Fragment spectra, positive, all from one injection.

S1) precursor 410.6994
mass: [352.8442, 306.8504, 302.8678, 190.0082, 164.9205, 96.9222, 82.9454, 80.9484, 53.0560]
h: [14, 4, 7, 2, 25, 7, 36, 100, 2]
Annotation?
Likely inorganic or metal-containing ion. Confidence 0.80. Elutes at 0.7 min.

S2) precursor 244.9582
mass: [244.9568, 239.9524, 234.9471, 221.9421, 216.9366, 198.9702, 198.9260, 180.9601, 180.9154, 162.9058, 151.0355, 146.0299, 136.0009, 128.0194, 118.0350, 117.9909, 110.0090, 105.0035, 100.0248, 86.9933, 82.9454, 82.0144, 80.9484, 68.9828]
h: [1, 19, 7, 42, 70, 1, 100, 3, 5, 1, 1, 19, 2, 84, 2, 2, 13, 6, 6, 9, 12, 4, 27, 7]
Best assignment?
Likely inorganic or metal-containing ion. Confidence 0.80. Elutes at 0.7 min.

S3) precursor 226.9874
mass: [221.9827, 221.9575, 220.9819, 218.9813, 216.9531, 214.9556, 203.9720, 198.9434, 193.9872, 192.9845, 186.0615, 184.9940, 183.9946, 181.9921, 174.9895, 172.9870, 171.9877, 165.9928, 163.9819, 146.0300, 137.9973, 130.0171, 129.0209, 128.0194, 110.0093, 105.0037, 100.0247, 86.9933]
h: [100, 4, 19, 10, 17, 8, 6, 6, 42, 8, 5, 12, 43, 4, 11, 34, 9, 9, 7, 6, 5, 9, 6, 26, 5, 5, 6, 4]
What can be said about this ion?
Likely inorganic or metal-containing ion. This scan alone may not settle the call. Confidence 0.78. Elutes at 0.6 min.

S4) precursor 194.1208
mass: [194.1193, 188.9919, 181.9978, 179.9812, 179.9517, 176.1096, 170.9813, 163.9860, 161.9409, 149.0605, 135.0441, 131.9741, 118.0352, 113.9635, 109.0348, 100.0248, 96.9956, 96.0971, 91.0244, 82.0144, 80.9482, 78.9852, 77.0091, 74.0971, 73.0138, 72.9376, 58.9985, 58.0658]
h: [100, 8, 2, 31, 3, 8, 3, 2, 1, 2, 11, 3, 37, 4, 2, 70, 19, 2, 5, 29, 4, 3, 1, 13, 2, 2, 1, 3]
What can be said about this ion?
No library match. No formula scored well. Losses from the precursor: H2O to 176.1096. Fragments with one fitting formula: 74.0971 C4H12N+. Elutes at 0.8 min.

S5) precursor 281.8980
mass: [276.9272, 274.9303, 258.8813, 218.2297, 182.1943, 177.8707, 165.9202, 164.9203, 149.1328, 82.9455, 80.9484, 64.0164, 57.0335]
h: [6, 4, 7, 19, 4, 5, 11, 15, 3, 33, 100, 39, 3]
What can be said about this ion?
Likely inorganic or metal-containing ion. Confidence 0.80. Elutes at 0.7 min.

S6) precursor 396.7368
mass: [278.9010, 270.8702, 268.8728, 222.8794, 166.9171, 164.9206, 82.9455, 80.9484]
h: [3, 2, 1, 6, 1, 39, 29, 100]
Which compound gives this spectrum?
Likely inorganic or metal-containing ion. Confidence 0.80. Elutes at 0.7 min.

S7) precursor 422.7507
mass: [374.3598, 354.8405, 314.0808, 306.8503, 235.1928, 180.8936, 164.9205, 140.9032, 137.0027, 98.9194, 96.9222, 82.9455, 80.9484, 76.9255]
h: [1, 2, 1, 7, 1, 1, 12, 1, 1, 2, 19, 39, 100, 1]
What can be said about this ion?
Likely inorganic or metal-containing ion. Confidence 0.80. Elutes at 0.7 min.

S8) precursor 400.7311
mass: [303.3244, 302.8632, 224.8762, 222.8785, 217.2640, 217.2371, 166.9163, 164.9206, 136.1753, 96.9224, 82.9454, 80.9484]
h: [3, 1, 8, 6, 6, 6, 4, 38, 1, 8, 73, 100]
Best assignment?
Likely inorganic or metal-containing ion. Confidence 0.80. Elutes at 0.7 min.

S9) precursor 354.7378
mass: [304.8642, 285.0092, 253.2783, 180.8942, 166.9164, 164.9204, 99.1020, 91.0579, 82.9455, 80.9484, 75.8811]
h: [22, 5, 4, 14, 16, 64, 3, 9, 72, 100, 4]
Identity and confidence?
Likely inorganic or metal-containing ion. Confidence 0.80. Elutes at 0.7 min.

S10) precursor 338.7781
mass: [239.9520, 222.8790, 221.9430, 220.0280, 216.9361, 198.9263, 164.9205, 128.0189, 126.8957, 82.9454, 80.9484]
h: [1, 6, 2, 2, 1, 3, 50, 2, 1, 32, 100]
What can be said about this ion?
Likely inorganic or metal-containing ion. Confidence 0.80. Elutes at 0.6 min.

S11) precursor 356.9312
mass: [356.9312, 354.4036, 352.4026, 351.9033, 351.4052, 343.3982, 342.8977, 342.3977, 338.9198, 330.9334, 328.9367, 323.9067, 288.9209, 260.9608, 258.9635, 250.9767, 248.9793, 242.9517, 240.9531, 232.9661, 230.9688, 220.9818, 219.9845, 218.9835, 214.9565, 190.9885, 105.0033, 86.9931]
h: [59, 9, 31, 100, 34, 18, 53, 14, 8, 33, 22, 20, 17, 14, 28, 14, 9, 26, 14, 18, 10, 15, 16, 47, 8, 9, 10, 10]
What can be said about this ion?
Likely inorganic or metal-containing ion. Confidence 0.80. Elutes at 0.6 min.

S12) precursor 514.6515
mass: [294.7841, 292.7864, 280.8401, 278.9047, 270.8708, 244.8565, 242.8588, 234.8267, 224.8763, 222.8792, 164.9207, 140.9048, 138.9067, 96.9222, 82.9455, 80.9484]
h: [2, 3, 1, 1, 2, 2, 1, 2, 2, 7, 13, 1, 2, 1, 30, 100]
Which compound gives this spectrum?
Likely inorganic or metal-containing ion. Confidence 0.80. Elutes at 0.7 min.

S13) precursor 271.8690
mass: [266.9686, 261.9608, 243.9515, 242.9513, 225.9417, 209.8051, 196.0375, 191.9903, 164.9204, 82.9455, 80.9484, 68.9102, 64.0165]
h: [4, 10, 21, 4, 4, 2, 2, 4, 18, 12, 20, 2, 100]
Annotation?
Likely inorganic or metal-containing ion. Confidence 0.80. Elutes at 0.7 min.

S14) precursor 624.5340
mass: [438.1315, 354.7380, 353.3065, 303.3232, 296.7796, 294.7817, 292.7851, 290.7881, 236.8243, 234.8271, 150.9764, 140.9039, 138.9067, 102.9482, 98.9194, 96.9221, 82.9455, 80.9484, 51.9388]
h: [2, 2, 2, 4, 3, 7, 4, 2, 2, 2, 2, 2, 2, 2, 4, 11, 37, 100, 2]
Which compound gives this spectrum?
Likely inorganic or metal-containing ion. Confidence 0.80. Elutes at 0.7 min.

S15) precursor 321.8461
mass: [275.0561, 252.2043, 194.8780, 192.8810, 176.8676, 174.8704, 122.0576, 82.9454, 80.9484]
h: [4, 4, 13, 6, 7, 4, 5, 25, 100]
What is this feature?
Likely inorganic or metal-containing ion. Confidence 0.80. Elutes at 0.7 min.

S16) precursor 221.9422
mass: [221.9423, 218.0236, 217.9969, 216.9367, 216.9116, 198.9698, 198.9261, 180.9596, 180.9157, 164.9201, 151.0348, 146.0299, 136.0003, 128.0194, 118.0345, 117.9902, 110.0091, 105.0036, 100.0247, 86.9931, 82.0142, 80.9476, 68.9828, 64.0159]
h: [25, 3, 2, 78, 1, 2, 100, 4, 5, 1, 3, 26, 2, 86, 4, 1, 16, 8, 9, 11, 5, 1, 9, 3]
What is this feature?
Likely metal adduct ion. Confidence 0.58. Elutes at 0.6 min.

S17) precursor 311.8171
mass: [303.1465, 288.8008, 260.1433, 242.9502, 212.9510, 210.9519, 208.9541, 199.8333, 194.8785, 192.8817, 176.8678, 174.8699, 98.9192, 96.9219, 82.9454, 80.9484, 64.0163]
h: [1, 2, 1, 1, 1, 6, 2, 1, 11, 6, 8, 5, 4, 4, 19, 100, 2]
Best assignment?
Likely inorganic or metal-containing ion. Confidence 0.80. Elutes at 0.7 min.

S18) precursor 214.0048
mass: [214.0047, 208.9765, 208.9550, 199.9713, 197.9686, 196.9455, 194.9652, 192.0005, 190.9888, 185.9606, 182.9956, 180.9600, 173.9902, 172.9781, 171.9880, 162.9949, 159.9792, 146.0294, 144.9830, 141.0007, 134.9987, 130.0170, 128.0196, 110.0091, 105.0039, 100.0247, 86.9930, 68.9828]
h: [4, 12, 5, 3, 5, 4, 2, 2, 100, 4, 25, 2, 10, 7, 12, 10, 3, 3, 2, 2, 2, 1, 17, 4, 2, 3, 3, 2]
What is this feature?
Likely inorganic or metal-containing ion. This scan alone may not settle the call. Confidence 0.78. Elutes at 0.6 min.

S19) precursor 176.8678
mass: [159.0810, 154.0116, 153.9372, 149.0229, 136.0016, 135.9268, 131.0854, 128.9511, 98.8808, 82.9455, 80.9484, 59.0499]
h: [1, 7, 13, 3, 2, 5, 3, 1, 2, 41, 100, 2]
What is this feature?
Likely inorganic or metal-containing ion. Confidence 0.80. Elutes at 0.7 min.

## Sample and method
Source given for the study: environmental samples
Mass spectrometer: Q Exactive
Setting: shipboard incubation experiment
Material: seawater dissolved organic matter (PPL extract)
Method: LC-MS/MS positive mode, Q Exactive
Dataset: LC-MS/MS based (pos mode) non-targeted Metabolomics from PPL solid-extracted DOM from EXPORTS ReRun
